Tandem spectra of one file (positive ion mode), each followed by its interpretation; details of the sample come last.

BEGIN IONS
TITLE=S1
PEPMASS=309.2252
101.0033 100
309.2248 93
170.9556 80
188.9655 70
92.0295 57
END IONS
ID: Tentative composition C18H30NO3+. The selected precursor is its M+1 isotope peak.

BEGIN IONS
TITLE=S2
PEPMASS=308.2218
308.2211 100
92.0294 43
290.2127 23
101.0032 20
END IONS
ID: Tentative composition C18H30NO3+.

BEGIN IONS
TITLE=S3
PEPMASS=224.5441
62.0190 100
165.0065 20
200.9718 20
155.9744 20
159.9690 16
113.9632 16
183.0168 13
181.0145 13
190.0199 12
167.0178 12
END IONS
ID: Likely inorganic or metal-containing ion.

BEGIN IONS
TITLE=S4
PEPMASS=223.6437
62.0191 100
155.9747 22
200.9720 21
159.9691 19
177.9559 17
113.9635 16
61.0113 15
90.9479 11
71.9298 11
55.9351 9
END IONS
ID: Likely inorganic or metal-containing ion.

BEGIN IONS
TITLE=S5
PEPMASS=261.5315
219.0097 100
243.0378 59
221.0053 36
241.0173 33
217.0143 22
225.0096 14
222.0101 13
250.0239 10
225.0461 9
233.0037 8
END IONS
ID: Likely inorganic or metal-containing ion. This scan alone may not settle the call.

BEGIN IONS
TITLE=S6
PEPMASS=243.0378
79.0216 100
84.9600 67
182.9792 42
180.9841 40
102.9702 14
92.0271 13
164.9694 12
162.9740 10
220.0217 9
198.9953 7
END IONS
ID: Likely inorganic or metal-containing ion.

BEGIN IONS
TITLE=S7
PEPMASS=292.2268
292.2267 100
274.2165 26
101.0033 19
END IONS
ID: The ion is C18H30NO2+.
Annotated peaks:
274.2165 = C18H28NO+ loss of H2O
292.2267 = precursor

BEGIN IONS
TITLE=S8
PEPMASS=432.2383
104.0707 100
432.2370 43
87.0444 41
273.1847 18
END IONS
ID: Tentative composition C24H34NO6+.
Annotated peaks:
87.0444 = C4H7O2+
104.0707 = C4H10NO2+
273.1847 = C18H25O2+
432.2370 = precursor
